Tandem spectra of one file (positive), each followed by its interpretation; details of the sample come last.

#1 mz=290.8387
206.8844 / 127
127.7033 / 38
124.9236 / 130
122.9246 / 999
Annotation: Reads as inorganic or metal-containing ion. It comes off at 0.8 min.

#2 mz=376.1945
191.0495 / 53
179.1073 / 106 C11H15O2+
147.0792 / 109 C10H11O+
146.0568 / 48
145.0502 / 53 C6H9O4+
138.0632 / 87
137.0593 / 999 C8H9O2+
127.0386 / 89 C6H7O3+
122.0348 / 35
99.0439 / 48 C5H7O2+
97.0242 / 67
85.0269 / 184 C4H5O2+
Annotation: Tentatively COc1cc(CCC(C)O)ccc1OC1OC(CO)C(O)C(O)C1O or a related isomer (C17H26O8, [M+NH4]+). A better scan would help confirm this. It comes off at 3.9 min.
Chance of each structure for C17H26O8 [M+NH4]+: COc1cc(CCC(C)O)ccc1OC1OC(CO)C(O)C(O)C1O: 31%; something else: 69%

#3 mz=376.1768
179.1139 / 139
161.0687 / 29
147.0791 / 93 C10H11O+
145.0514 / 85
138.0624 / 156
137.0600 / 999 C8H9O2+
127.0372 / 78 C6H7O3+
103.0439 / 37
85.0270 / 96 C4H5O2+
Annotation: Tentative composition C20H26NO6+. It comes off at 3.9 min.

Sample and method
Organism or sample type: Eremophila crenulata
Acquired on: micrOTOF-Q II
Preparation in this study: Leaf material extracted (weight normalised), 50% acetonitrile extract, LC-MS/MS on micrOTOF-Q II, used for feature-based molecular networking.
Study design: Leaf extracts of 291 species and subspecies of the plant tribe Myoporeae, mainly Eremophila, were profiled by untargeted LC-MS/MS to build a molecular network of chemical diversity. Samples are grouped by phylogenetic clade, leaf traits, pollination, distribution and traditional use. Pooled QC samples are included.
Phylogenetic clade: h11
Setting: eremean
Material: leaf extract
Project: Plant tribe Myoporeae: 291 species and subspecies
